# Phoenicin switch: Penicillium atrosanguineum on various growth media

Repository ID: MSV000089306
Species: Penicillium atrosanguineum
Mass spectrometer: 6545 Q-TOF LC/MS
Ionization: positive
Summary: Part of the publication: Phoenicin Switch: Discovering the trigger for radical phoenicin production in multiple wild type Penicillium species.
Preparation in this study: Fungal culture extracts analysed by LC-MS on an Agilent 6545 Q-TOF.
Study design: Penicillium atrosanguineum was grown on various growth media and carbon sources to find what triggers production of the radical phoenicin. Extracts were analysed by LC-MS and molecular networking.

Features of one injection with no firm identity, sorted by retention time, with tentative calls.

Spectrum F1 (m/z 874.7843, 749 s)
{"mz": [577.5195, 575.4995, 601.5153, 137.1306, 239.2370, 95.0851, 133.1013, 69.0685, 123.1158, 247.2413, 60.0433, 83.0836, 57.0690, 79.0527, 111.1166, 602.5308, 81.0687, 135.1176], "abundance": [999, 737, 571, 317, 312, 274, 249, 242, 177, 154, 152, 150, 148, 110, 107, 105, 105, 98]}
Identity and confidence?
Ion formula C55H104NO6+; adduct and structure open.

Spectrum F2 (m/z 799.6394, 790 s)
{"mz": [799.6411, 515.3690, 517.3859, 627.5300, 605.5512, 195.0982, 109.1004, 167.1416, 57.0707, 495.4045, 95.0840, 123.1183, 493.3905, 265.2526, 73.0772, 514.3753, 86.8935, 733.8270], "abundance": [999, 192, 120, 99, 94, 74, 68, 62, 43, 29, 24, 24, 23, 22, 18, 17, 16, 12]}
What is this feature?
Ion formula probably C48H88NaO7+.
Peaks:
  57.0707 C4H9+
  109.1004 C8H13+
  195.0982 C9H16NaO3+
  265.2526 C18H33O+
  493.3905 C30H53O5+
  495.4045 C30H55O5+
  515.3690 C30H52NaO5+
  605.5512 C39H73O4+
  627.5300 C39H72NaO4+
  799.6411 precursor

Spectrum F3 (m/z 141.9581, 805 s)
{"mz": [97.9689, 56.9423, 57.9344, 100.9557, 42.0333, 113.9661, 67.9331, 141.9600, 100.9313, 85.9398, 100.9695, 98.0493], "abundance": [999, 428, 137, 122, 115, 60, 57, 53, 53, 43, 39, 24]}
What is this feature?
Reads as inorganic or metal-containing ion. Confidence 0.80.
